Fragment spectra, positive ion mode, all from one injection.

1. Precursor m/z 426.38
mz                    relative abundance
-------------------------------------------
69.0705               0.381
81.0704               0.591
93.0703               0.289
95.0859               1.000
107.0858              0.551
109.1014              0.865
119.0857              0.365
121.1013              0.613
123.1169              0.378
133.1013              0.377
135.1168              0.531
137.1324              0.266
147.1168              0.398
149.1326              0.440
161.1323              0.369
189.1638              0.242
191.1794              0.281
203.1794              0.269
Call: By mass alone: 161.1323 C12H17+, 149.1326 C11H17+, 147.1168 C11H15+, 137.1324 C10H17+, 123.1169 C9H15+, 119.0857 C9H11+, 109.1014 C8H13+, 107.0858 C8H11+, 95.0859 C7H11+, 93.0703 C7H9+, 81.0704 C6H9+, 69.0705 C5H9+. Retention time: 7.5 min.

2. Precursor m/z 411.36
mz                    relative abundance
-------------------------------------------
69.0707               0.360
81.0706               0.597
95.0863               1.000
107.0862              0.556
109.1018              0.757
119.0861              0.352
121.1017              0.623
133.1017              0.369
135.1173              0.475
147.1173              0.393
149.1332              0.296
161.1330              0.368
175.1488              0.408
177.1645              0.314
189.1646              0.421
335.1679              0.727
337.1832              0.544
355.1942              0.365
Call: By mass alone: 161.1330 C12H17+, 149.1332 C11H17+, 147.1173 C11H15+, 119.0861 C9H11+, 109.1018 C8H13+, 107.0862 C8H11+, 95.0863 C7H11+, 81.0706 C6H9+, 69.0707 C5H9+. Retention time: 7.6 min.

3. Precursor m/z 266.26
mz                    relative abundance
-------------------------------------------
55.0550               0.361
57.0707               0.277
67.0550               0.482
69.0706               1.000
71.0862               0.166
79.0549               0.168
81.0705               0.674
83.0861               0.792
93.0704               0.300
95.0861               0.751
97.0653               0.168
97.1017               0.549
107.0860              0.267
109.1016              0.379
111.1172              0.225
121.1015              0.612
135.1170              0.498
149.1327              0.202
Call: By mass alone: 149.1327 C11H17+, 111.1172 C8H15+, 109.1016 C8H13+, 107.0860 C8H11+, 97.1017 C7H13+, 95.0861 C7H11+, 93.0704 C7H9+, 83.0861 C6H11+, 81.0705 C6H9+, 79.0549 C6H7+, 71.0862 C5H11+, 69.0706 C5H9+, 67.0550 C5H7+, 57.0707 C4H9+, 55.0550 C4H7+. Retention time: 7.6 min.

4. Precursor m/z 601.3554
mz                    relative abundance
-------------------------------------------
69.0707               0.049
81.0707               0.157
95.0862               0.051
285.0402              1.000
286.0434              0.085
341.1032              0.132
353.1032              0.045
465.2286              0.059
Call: By mass alone: 95.0862 C7H11+, 81.0707 C6H9+. Retention time: 7.6 min.

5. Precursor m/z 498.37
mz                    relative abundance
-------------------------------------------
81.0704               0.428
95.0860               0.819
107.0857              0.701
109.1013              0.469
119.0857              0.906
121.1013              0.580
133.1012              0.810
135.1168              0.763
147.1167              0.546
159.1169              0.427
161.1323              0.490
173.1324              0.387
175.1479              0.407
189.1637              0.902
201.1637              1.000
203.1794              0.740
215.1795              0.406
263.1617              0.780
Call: By mass alone: 173.1324 C13H17+, 161.1323 C12H17+, 159.1169 C12H15+, 147.1167 C11H15+, 119.0857 C9H11+, 109.1013 C8H13+, 107.0857 C8H11+, 95.0860 C7H11+, 81.0704 C6H9+. Retention time: 7.6 min.

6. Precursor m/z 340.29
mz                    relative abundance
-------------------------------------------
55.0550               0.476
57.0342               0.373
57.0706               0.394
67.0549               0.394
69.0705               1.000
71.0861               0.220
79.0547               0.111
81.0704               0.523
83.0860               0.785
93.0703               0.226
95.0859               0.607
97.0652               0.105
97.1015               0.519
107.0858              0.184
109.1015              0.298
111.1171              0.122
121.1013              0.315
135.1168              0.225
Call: By mass alone: 111.1171 C8H15+, 109.1015 C8H13+, 107.0858 C8H11+, 97.1015 C7H13+, 97.0652 C6H9O+, 95.0859 C7H11+, 93.0703 C7H9+, 83.0860 C6H11+, 81.0704 C6H9+, 79.0547 C6H7+, 71.0861 C5H11+, 69.0705 C5H9+, 67.0549 C5H7+, 57.0706 C4H9+, 57.0342 C3H5O+, 55.0550 C4H7+. Retention time: 7.5 min.

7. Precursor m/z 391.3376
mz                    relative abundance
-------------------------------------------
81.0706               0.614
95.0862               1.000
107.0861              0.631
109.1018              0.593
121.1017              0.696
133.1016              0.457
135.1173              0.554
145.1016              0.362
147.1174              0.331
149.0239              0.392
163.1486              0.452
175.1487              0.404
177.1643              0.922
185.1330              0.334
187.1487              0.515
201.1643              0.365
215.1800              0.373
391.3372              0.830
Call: By mass alone: 163.1486 C12H19+, 147.1174 C11H15+, 145.1016 C11H13+, 109.1018 C8H13+, 107.0861 C8H11+, 95.0862 C7H11+, 81.0706 C6H9+. Retention time: 7.6 min.

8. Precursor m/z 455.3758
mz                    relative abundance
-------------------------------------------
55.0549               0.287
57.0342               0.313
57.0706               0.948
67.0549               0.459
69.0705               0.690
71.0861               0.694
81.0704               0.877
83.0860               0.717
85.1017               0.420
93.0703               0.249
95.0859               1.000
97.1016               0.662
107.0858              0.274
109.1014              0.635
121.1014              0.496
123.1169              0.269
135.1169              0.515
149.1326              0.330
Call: By mass alone: 149.1326 C11H17+, 123.1169 C9H15+, 109.1014 C8H13+, 107.0858 C8H11+, 97.1016 C7H13+, 95.0859 C7H11+, 93.0703 C7H9+, 85.1017 C6H13+, 83.0860 C6H11+, 81.0704 C6H9+, 71.0861 C5H11+, 69.0705 C5H9+, 67.0549 C5H7+, 57.0706 C4H9+, 57.0342 C3H5O+, 55.0549 C4H7+. Retention time: 7.6 min.

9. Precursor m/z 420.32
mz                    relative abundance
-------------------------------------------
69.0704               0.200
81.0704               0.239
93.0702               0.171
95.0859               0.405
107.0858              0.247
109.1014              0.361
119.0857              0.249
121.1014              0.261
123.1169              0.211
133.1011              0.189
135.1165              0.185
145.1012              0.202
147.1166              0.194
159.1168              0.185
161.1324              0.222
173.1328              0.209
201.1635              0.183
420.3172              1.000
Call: By mass alone: 173.1328 C13H17+, 161.1324 C12H17+, 159.1168 C12H15+, 147.1166 C11H15+, 145.1012 C11H13+, 123.1169 C9H15+, 119.0857 C9H11+, 109.1014 C8H13+, 107.0858 C8H11+, 95.0859 C7H11+, 93.0702 C7H9+, 81.0704 C6H9+, 69.0704 C5H9+. Retention time: 7.6 min.

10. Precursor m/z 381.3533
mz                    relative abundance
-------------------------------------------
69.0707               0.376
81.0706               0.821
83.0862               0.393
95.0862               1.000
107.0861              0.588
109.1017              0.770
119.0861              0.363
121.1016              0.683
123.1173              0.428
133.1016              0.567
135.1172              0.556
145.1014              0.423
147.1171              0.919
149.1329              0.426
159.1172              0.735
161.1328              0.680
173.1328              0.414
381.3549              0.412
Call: By mass alone: 173.1328 C13H17+, 161.1328 C12H17+, 159.1172 C12H15+, 149.1329 C11H17+, 147.1171 C11H15+, 145.1014 C11H13+, 123.1173 C9H15+, 119.0861 C9H11+, 109.1017 C8H13+, 107.0861 C8H11+, 95.0862 C7H11+, 83.0862 C6H11+, 81.0706 C6H9+, 69.0707 C5H9+. Retention time: 7.6 min.

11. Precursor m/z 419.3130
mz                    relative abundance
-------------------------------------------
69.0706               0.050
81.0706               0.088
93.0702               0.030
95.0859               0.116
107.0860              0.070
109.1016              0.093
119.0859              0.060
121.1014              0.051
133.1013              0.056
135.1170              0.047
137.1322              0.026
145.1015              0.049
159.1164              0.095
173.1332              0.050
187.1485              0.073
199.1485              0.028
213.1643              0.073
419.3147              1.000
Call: By mass alone: 173.1332 C13H17+, 159.1164 C12H15+, 145.1015 C11H13+, 137.1322 C10H17+, 119.0859 C9H11+, 109.1016 C8H13+, 107.0860 C8H11+, 95.0859 C7H11+, 93.0702 C7H9+, 81.0706 C6H9+, 69.0706 C5H9+. Retention time: 7.6 min.

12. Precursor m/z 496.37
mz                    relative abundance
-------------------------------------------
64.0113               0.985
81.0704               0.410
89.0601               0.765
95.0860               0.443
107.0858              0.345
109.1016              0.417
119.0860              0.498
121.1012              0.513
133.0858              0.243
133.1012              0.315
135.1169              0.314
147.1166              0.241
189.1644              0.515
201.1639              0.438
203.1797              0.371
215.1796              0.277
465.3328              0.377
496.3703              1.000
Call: By mass alone: 147.1166 C11H15+, 119.0860 C9H11+, 109.1016 C8H13+, 107.0858 C8H11+, 95.0860 C7H11+, 89.0601 C4H9O2+, 81.0704 C6H9+. Commonly read as 89.0601 (polyethylene glycol unit), though other structures fit. Retention time: 7.7 min.

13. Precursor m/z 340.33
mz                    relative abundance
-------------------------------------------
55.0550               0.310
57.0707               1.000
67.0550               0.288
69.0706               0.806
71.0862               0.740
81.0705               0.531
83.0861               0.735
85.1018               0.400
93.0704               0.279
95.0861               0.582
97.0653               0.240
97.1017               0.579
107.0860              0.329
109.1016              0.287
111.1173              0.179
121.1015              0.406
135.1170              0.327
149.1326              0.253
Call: By mass alone: 111.1173 C8H15+, 109.1016 C8H13+, 107.0860 C8H11+, 97.1017 C7H13+, 97.0653 C6H9O+, 95.0861 C7H11+, 93.0704 C7H9+, 85.1018 C6H13+, 83.0861 C6H11+, 81.0705 C6H9+, 71.0862 C5H11+, 69.0706 C5H9+, 67.0550 C5H7+, 57.0707 C4H9+, 55.0550 C4H7+. Retention time: 7.6 min.

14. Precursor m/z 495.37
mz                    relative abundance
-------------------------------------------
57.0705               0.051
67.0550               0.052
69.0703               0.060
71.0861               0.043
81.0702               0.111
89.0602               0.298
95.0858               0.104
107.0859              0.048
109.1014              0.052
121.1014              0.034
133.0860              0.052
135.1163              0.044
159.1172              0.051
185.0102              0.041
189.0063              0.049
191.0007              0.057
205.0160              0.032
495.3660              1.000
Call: By mass alone: 159.1172 C12H15+, 109.1014 C8H13+, 107.0859 C8H11+, 95.0858 C7H11+, 89.0602 C4H9O2+, 81.0702 C6H9+, 71.0861 C5H11+, 69.0703 C5H9+, 67.0550 C5H7+, 57.0705 C4H9+. Commonly read as 89.0602 (polyethylene glycol unit), though other structures fit. Retention time: 7.6 min.

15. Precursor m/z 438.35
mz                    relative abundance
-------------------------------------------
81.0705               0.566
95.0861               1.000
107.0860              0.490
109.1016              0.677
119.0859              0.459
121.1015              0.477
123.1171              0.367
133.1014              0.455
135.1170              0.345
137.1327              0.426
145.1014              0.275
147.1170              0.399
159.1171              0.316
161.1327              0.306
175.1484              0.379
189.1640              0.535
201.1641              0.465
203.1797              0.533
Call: By mass alone: 161.1327 C12H17+, 159.1171 C12H15+, 147.1170 C11H15+, 145.1014 C11H13+, 137.1327 C10H17+, 123.1171 C9H15+, 119.0859 C9H11+, 109.1016 C8H13+, 107.0860 C8H11+, 95.0861 C7H11+, 81.0705 C6H9+. Retention time: 7.6 min.

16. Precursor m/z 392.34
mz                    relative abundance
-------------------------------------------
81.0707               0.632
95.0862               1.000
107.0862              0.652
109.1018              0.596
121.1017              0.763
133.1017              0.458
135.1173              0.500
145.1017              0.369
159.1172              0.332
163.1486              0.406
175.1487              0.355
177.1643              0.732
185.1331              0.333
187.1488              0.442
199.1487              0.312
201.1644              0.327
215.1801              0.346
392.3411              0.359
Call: By mass alone: 163.1486 C12H19+, 159.1172 C12H15+, 145.1017 C11H13+, 109.1018 C8H13+, 107.0862 C8H11+, 95.0862 C7H11+, 81.0707 C6H9+. Retention time: 7.6 min.

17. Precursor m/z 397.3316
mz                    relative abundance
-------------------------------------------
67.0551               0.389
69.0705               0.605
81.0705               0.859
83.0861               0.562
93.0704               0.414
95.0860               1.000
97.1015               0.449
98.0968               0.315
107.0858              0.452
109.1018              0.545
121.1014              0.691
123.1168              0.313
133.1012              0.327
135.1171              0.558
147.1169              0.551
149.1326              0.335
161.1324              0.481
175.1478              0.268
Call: By mass alone: 161.1324 C12H17+, 149.1326 C11H17+, 147.1169 C11H15+, 123.1168 C9H15+, 109.1018 C8H13+, 107.0858 C8H11+, 98.0968 C6H12N+, 97.1015 C7H13+, 95.0860 C7H11+, 93.0704 C7H9+, 83.0861 C6H11+, 81.0705 C6H9+, 69.0705 C5H9+, 67.0551 C5H7+. Retention time: 7.6 min.

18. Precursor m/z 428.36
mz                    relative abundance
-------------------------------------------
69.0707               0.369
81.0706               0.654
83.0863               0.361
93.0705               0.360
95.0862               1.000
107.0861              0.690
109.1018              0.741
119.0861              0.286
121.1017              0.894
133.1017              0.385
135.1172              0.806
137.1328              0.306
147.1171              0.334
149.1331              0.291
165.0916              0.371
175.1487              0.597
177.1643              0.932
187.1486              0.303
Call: Tentative composition C29H47O2+. The selected precursor is its M+1 isotope peak. (p = 0.74). Retention time: 7.6 min.

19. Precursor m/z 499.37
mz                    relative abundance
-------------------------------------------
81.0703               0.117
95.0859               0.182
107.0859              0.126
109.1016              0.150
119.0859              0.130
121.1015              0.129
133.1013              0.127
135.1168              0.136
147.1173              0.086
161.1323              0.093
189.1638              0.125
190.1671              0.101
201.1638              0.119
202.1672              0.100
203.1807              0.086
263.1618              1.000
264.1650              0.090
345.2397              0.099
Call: By mass alone: 161.1323 C12H17+, 147.1173 C11H15+, 119.0859 C9H11+, 109.1016 C8H13+, 107.0859 C8H11+, 95.0859 C7H11+, 81.0703 C6H9+. Retention time: 7.6 min.

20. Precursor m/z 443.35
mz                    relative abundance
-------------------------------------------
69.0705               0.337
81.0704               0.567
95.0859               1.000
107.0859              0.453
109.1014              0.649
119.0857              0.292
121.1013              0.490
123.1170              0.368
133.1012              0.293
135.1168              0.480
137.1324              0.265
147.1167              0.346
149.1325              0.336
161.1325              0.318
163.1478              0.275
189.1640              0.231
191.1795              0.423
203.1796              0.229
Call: By mass alone: 163.1478 C12H19+, 161.1325 C12H17+, 149.1325 C11H17+, 147.1167 C11H15+, 137.1324 C10H17+, 123.1170 C9H15+, 119.0857 C9H11+, 109.1014 C8H13+, 107.0859 C8H11+, 95.0859 C7H11+, 81.0704 C6H9+, 69.0705 C5H9+. Retention time: 7.5 min.

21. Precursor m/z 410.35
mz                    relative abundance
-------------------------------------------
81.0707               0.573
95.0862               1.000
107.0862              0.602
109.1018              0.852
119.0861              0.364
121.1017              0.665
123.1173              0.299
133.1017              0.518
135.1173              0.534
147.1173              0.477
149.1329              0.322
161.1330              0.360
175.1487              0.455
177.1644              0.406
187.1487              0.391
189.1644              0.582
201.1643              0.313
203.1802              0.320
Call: Composition C29H45O+; not identified further. The selected precursor is its M+1 isotope peak. (p = 0.94). Retention time: 7.6 min.

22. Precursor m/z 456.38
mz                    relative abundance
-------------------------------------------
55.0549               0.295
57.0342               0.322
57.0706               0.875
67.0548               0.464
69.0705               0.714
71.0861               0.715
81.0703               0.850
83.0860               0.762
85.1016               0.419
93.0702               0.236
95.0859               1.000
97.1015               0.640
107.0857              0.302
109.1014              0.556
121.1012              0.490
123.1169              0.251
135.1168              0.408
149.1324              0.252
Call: By mass alone: 149.1324 C11H17+, 123.1169 C9H15+, 109.1014 C8H13+, 107.0857 C8H11+, 97.1015 C7H13+, 95.0859 C7H11+, 93.0702 C7H9+, 85.1016 C6H13+, 83.0860 C6H11+, 81.0703 C6H9+, 71.0861 C5H11+, 69.0705 C5H9+, 67.0548 C5H7+, 57.0706 C4H9+, 57.0342 C3H5O+, 55.0549 C4H7+. Retention time: 7.7 min.

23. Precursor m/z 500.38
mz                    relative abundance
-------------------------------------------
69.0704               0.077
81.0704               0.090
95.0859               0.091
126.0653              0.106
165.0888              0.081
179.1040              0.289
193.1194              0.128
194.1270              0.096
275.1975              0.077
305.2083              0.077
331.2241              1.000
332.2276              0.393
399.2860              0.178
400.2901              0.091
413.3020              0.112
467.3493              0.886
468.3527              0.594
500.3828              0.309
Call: Likely formula C30H52O4 ([M+Na]+, ion C30H52NaO4+). The selected precursor is its M+1 isotope peak. (p = 0.72). Retention time: 7.5 min.

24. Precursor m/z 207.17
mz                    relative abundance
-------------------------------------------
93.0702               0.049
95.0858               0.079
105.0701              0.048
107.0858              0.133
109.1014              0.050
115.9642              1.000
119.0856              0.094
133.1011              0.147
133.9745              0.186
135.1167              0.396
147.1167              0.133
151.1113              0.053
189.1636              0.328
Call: No annotation. Retention time: 7.5 min.

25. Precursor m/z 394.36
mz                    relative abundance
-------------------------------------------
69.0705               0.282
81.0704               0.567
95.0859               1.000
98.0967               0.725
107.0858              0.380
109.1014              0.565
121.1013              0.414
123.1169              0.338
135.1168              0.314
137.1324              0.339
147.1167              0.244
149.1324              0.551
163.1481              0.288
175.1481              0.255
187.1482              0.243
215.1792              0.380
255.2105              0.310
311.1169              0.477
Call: By mass alone: 163.1481 C12H19+, 149.1324 C11H17+, 147.1167 C11H15+, 137.1324 C10H17+, 123.1169 C9H15+, 109.1014 C8H13+, 107.0858 C8H11+, 98.0967 C6H12N+, 95.0859 C7H11+, 81.0704 C6H9+, 69.0705 C5H9+. Retention time: 7.5 min.

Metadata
Organism or sample type: Euphorbiaceae
MS platform: Q-Exactive Plus
Preparation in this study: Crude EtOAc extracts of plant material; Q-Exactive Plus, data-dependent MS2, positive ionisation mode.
Material: plant crude extract
Extract: ethyl acetate
Method: Q-Exactive Plus, ddMS2, positive mode
Setting: New Caledonia
Data set: New Caledonian Euphorbiaceae part1
Tags: euphorbiaceae, new-caledonia
Repository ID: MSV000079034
